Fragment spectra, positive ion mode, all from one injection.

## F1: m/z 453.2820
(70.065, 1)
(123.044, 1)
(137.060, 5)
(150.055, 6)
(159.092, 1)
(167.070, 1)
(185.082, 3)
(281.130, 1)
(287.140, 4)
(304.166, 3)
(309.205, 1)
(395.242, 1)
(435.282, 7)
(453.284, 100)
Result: By mass alone: 159.092 C10H11N2+, 137.060 C8H9O2+, 123.044 C7H7O2+, 70.065 C4H8N+. Possible markers: 159.092 (tryptophan immonium), 70.065 (proline immonium). No formula scored well. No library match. tR 187 s.

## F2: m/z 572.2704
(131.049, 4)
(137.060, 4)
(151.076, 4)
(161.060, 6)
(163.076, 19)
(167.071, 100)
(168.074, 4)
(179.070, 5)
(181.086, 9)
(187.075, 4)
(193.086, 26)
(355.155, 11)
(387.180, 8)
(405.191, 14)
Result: Tentatively Ssioriside, COc1cc(CC(CO)C(COC2OCC(O)C(O)C2O)Cc2cc(OC)c(O)c(OC)c2)cc(OC)c1O or a related isomer (C27H38O12, [M+NH4]+). (p = 0.69). tR 188 s.
Peak formulas, by exact mass: 137.060 C8H9O2+; 151.076 C9H11O2+; 161.060 C10H9O2+; 163.076 C10H11O2+; 167.071 C9H11O3+; 179.070 C10H11O3+; 181.086 C10H13O3+; 187.075 C12H11O2+; 193.086 C11H13O3+; 405.191 C22H29O7+
Chance of each structure for C27H38O12 [M+NH4]+: Ssioriside, COc1cc(CC(CO)C(COC2OCC(O)C(O)C2O)Cc2cc(OC)c(O)c(OC)c2)cc(OC)c1O: 0.69; none of these: 0.31

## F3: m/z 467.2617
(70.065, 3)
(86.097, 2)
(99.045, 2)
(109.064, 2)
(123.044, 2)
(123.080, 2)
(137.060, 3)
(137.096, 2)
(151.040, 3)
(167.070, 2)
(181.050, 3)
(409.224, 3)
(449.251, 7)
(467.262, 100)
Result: Neutral losses: H2O to 449.251. By mass alone: 137.096 C9H13O+, 123.044 C7H7O2+, 99.045 C5H7O2+, 86.097 C5H12N+, 70.065 C4H8N+. Possible markers: 86.097 (leucine or isoleucine immonium), 70.065 (proline immonium). No formula scored well. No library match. tR 189 s.

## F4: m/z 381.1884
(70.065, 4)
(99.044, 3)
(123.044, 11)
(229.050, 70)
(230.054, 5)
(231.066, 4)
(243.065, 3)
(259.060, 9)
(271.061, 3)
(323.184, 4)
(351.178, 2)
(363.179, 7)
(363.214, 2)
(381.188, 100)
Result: Tentative composition C18H30NaO7+. This scan alone may not settle the call. tR 189 s.

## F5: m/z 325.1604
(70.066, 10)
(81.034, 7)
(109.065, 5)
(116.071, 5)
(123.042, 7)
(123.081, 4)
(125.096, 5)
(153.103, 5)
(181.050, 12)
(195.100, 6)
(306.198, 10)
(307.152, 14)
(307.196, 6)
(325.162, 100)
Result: By mass alone: 123.081 C8H11O+, 116.071 C5H10NO2+, 109.065 C7H9O+, 81.034 C5H5O+, 70.066 C4H8N+. Possible markers: 70.066 (proline immonium). No formula scored well. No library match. tR 190 s.

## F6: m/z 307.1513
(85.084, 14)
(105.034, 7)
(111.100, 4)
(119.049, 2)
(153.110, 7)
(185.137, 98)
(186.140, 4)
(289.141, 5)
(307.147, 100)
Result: Formula candidates: C21H23S+ 0.44. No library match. tR 190 s.

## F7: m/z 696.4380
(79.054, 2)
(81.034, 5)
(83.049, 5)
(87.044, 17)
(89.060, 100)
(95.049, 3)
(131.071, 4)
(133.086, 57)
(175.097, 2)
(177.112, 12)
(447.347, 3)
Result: [M+NH4]+ of C30H62O16; best candidate, uncertain: HO-PEG15-OH, OCCOCCOCCOCCOCCOCCOCCOCCOCCOCCOCCOCCOCCOCCOCCO. (p = 0.57). tR 191 s.
Peak formulas, by exact mass: 81.034 C5H5O+; 83.049 C5H7O+; 87.044 C4H7O2+; 89.060 C4H9O2+; 131.071 C6H11O3+; 177.112 C8H17O4+
Chance of each structure for C30H62O16 [M+NH4]+: HO-PEG15-OH, OCCOCCOCCOCCOCCOCCOCCOCCOCCOCCOCCOCCOCCOCCOCCO: 0.57; none of these: 0.43

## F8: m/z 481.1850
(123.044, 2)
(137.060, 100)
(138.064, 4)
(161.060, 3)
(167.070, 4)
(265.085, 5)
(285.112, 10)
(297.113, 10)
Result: Tentative composition C27H29O8+. (p = 0.86). tR 192 s.
Peak formulas, by exact mass: 137.060 C8H9O2+; 167.070 C9H11O3+; 285.112 C17H17O4+; 297.113 C18H17O4+

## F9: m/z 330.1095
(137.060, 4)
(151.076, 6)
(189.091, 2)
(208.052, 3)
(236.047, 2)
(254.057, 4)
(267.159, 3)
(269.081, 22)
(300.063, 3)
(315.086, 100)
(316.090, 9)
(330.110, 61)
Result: Reads as metal adduct ion. (p = 0.59). tR 192 s.

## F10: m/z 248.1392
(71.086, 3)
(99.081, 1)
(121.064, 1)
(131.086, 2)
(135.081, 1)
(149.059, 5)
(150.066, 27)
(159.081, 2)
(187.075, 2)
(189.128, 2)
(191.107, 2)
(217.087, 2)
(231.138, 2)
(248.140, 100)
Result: [M+H]+ of C13H17N3O2; best candidate, uncertain: 3,N4-4-Oxo-(2E)-nonenal-cytosine, CCCCCC(=O)Cc1cnc2cc[nH]c(=O)n12. (p = 0.52). tR 192 s.
Peak formulas, by exact mass: 71.086 C5H11+; 131.086 C10H11+; 149.059 C7H7N3O+•; 150.066 C7H8N3O+ (C6H10O lost); 159.081 C11H11O+ (C2H7N3O lost); 187.075 C12H11O2+ (CH7N3 lost); 191.107 C12H15O2+ (CH3N3 lost); 248.140 C13H18N3O2+ (precursor)
Chance of each structure for C13H17N3O2 [M+H]+: 3,N4-4-Oxo-(2E)-nonenal-cytosine, CCCCCC(=O)Cc1cnc2cc[nH]c(=O)n12: 0.52; N-(2-oxo-1,3-dihydrobenzimidazol-5-yl)hexanamide, CCCCCC(=O)Nc1ccc2[nH]c(=O)[nH]c2c1: 0.05; none of these: 0.43

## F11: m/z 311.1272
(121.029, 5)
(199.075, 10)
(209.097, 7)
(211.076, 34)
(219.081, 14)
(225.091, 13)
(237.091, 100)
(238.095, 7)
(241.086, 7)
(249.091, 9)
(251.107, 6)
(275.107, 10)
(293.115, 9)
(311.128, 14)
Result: C19H19O4+; most likely C19H18O4 as [M+H]+. No structure assigned. (p = 0.86). tR 192 s.
Peak formulas, by exact mass: 121.029 C7H5O2+; 199.075 C13H11O2+; 209.097 C15H13O+; 211.076 C14H11O2+; 219.081 C16H11O+ (C3H8O3 lost); 225.091 C15H13O2+ (C4H6O2 lost); 237.091 C16H13O2+ (C3H6O2 lost); 241.086 C15H13O3+ (C4H6O lost); 249.091 C17H13O2+ (C2H6O2 lost); 251.107 C17H15O2+ (C2H4O2 lost); 275.107 C19H15O2+ (2 H2O lost); 311.128 C19H19O4+ (precursor)
Chance of each structure for C19H18O4 [M+H]+: O=C1CCc2ccc(O)c(c2)-c2cc(ccc2O)CCC2OC12: 0.18; O=C1C=CCCc2ccc(O)c(c2)-c2cc(ccc2O)CC1O: 0.07; O=C1Cc2ccc(O)c(c2)-c2cc(ccc2O)CCCC2OC12: 0.05; O=C1C=CC(O)Cc2ccc(O)c(c2)-c2cc(ccc2O)CC1: 0.03; none of these: 0.67

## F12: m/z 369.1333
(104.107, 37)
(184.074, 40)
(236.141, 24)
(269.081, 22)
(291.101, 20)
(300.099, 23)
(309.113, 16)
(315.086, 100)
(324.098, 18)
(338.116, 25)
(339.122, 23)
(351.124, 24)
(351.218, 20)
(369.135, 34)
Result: Neutral losses: H2O to 351.124, CH2O to 339.122, C2H4O2 to 309.113. By mass alone: 104.107 C5H14NO+. Possible markers: 104.107 (choline). No formula scored well. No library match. tR 193 s.

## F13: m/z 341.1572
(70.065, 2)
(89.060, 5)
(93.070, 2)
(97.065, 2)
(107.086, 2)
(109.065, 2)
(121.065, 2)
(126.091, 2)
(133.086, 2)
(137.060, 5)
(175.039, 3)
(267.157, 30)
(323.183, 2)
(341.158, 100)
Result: Tentative composition C15H26NaO7+. (p = 0.64). tR 193 s.
Peak formulas, by exact mass: 89.060 C4H9O2+; 93.070 C7H9+; 97.065 C6H9O+; 107.086 C8H11+; 109.065 C7H9O+; 121.065 C8H9O+; 137.060 C8H9O2+; 175.039 C10H7O3+; 267.157 C13H24NaO4+ (C2H2O3 lost); 341.158 C15H26NaO7+ (precursor)

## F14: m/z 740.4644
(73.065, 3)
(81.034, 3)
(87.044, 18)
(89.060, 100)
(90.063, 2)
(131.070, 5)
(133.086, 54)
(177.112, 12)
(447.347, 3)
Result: [M+NH4]+ of C32H66O17, probably HO-PEG16-OH, OCCOCCOCCOCCOCCOCCOCCOCCOCCOCCOCCOCCOCCOCCOCCOCCO. (p = 0.84). tR 194 s.
Peak formulas, by exact mass: 87.044 C4H7O2+; 89.060 C4H9O2+; 131.070 C6H11O3+; 177.112 C8H17O4+
Chance of each structure for C32H66O17 [M+NH4]+: HO-PEG16-OH, OCCOCCOCCOCCOCCOCCOCCOCCOCCOCCOCCOCCOCCOCCOCCOCCO: 0.84; none of these: 0.16

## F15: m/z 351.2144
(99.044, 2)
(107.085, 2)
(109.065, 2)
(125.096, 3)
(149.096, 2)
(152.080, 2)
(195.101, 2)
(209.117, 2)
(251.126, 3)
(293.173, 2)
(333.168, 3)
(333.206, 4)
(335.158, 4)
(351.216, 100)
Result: Tentative composition C18H32NaO5+. The call may need more than this one scan. (p = 0.59). tR 195 s.
Peak formulas, by exact mass: 99.044 C5H7O2+; 107.085 C8H11+; 109.065 C7H9O+; 149.096 C10H13O+; 195.101 C11H15O3+; 209.117 C12H17O3+; 251.126 C12H20NaO4+; 293.173 C15H26NaO4+ (C3H6O lost); 351.216 C18H32NaO5+ (precursor)

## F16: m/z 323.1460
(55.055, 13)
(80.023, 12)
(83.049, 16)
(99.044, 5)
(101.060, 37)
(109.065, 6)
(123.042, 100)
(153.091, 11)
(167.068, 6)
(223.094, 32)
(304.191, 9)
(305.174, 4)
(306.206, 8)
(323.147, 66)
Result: C15H24NaO6+; most likely C15H24O6 as [M+Na]+. No structure assigned. (p = 0.89). tR 195 s.
Peak formulas, by exact mass: 55.055 C4H7+; 83.049 C5H7O+; 99.044 C5H7O2+; 101.060 C5H9O2+; 109.065 C7H9O+; 123.042 C5H8NaO2+; 153.091 C9H13O2+; 167.068 C7H12NaO3+; 223.094 C10H16NaO4+; 323.147 C15H24NaO6+ (precursor)

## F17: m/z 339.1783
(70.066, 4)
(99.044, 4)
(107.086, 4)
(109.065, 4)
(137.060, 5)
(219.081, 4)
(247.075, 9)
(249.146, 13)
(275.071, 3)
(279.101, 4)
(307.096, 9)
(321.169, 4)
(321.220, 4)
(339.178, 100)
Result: By mass alone: 109.065 C7H9O+, 107.086 C8H11+, 99.044 C5H7O2+, 70.066 C4H8N+. Possible markers: 70.066 (proline immonium). No formula scored well. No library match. tR 195 s.

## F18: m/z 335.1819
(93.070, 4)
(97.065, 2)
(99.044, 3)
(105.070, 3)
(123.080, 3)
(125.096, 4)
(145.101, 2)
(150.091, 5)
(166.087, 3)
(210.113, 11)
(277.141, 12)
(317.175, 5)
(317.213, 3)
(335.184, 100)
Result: C17H28NaO5+; most likely C17H28O5 as [M+Na]+. No structure assigned. (p = 0.74). tR 195 s.
Peak formulas, by exact mass: 93.070 C7H9+; 97.065 C6H9O+; 99.044 C5H7O2+; 105.070 C8H9+; 123.080 C8H11O+; 145.101 C11H13+; 277.141 C14H22NaO4+ (C3H6O lost); 335.184 C17H28NaO5+ (precursor)

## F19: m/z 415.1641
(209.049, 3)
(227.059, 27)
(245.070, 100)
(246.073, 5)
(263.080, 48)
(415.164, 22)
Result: Formula candidates: C17H27N4O6S+ 0.11. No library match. tR 195 s.

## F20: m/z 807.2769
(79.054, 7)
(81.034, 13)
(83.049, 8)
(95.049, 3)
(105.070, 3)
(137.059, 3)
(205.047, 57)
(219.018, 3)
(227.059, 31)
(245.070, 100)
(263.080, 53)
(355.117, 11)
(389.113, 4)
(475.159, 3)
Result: By mass alone: 83.049 C5H7O+, 81.034 C5H5O+, 79.054 C6H7+. No formula scored well. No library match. tR 196 s.

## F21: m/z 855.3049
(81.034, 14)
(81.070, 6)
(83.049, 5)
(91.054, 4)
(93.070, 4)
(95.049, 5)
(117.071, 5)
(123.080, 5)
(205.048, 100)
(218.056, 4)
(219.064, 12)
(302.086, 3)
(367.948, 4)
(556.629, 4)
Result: By mass alone: 83.049 C5H7O+, 81.070 C6H9+, 81.034 C5H5O+. No formula scored well. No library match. tR 196 s.

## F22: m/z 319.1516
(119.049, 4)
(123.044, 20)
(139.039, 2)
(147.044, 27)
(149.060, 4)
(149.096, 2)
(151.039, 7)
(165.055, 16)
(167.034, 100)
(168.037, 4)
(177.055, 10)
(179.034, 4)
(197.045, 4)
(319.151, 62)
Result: C16H24NaO5+; most likely C16H24O5 as [M+Na]+. No structure assigned. (p = 0.84). tR 197 s.
Peak formulas, by exact mass: 123.044 C7H7O2+; 147.044 C9H7O2+; 151.039 C8H7O3+; 165.055 C9H9O3+; 167.034 C8H7O4+; 177.055 C10H9O3+; 179.034 C9H7O4+; 319.151 C16H24NaO5+ (precursor)

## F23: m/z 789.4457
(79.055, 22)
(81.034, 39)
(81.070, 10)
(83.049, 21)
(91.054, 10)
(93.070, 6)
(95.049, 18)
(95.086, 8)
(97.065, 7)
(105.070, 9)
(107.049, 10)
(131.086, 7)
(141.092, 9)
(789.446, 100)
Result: [M+Na]+ of C34H70O18, probably HO-PEG17-OH, OCCOCCOCCOCCOCCOCCOCCOCCOCCOCCOCCOCCOCCOCCOCCOCCOCCO. Another ion of the same compound would help confirm this. (p = 0.72). tR 197 s.
Peak formulas, by exact mass: 79.055 C6H7+; 81.034 C5H5O+; 81.070 C6H9+; 83.049 C5H7O+; 91.054 C7H7+; 93.070 C7H9+; 95.049 C6H7O+; 95.086 C7H11+; 97.065 C6H9O+; 105.070 C8H9+; 107.049 C7H7O+; 131.086 C10H11+; 141.092 C8H13O2+; 789.446 C34H70NaO18+ (precursor)

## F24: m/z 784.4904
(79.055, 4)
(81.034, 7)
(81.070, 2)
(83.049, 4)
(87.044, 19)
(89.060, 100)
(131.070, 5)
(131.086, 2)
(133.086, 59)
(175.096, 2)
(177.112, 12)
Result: [M+NH4]+ of C34H70O18, probably HO-PEG17-OH, OCCOCCOCCOCCOCCOCCOCCOCCOCCOCCOCCOCCOCCOCCOCCOCCOCCO. (p = 0.86). tR 197 s.
Peak formulas, by exact mass: 81.034 C5H5O+; 87.044 C4H7O2+; 89.060 C4H9O2+; 131.070 C6H11O3+; 177.112 C8H17O4+
Chance of each structure for C34H70O18 [M+NH4]+: HO-PEG17-OH, OCCOCCOCCOCCOCCOCCOCCOCCOCCOCCOCCOCCOCCOCCOCCOCCOCCO: 0.86; none of these: 0.14

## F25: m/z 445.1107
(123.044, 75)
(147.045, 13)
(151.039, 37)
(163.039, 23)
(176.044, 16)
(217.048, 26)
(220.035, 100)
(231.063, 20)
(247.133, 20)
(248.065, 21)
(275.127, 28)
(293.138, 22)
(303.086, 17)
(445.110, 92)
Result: C20H22NaO10+; most likely C20H22O10 as [M+Na]+. No structure assigned. (p = 0.81). tR 199 s.
Peak formulas, by exact mass: 123.044 C7H7O2+; 147.045 C9H7O2+; 151.039 C8H7O3+; 163.039 C9H7O3+; 176.044 C8H9NaO3+•; 217.048 C10H10NaO4+; 220.035 C9H9NaO5+•; 231.063 C11H12NaO4+; 247.133 C15H19O3+; 248.065 C11H13NaO5+•; 275.127 C16H19O4+; 293.138 C16H21O5+; 303.086 C16H15O6+; 445.110 C20H22NaO10+ (precursor)

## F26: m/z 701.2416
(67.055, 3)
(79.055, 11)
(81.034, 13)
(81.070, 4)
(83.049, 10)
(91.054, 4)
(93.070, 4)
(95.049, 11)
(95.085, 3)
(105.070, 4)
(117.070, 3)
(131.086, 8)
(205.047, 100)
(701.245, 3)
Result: By mass alone: 131.086 C10H11+, 95.049 C6H7O+, 83.049 C5H7O+, 81.034 C5H5O+, 79.055 C6H7+. Formula candidates: C28H46O18P+ 0.49; C33H42NaO15+ 0.18. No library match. tR 199 s.

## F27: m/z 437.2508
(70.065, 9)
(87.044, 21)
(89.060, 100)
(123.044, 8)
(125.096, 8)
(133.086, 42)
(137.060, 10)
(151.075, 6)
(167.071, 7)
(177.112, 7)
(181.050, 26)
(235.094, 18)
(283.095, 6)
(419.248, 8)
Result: By mass alone: 167.071 C9H11O3+, 137.060 C8H9O2+, 89.060 C4H9O2+, 87.044 C4H7O2+, 70.065 C4H8N+. Possible markers: 89.060 (polyethylene glycol unit). Formula candidates: C22H38NaO7+ 0.22. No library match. tR 200 s.

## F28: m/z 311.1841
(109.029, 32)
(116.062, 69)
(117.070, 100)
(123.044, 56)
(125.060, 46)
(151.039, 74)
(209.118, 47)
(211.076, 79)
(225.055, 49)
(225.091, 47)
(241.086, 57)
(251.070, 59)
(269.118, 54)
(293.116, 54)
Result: By mass alone: 125.060 C7H9O2+, 123.044 C7H7O2+, 117.070 C9H9+, 109.029 C6H5O2+. No formula scored well. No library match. tR 200 s.

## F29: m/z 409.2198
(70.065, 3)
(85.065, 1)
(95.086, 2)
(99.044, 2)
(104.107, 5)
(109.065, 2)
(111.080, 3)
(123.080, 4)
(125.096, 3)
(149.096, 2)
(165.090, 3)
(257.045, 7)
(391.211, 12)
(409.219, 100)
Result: Neutral losses: H2O to 391.211. By mass alone: 149.096 C10H13O+, 123.080 C8H11O+, 109.065 C7H9O+, 104.107 C5H14NO+, 99.044 C5H7O2+, 95.086 C7H11+, 85.065 C5H9O+, 70.065 C4H8N+. Possible markers: 104.107 (choline), 70.065 (proline immonium). No formula scored well. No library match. tR 201 s.

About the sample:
Source: Homo sapiens
Instrument: Q Exactive
Sample: material: feces; method: C18 RP-UHPLC Q Exactive positive; swab type: S3; extract: 90% methanol
Study: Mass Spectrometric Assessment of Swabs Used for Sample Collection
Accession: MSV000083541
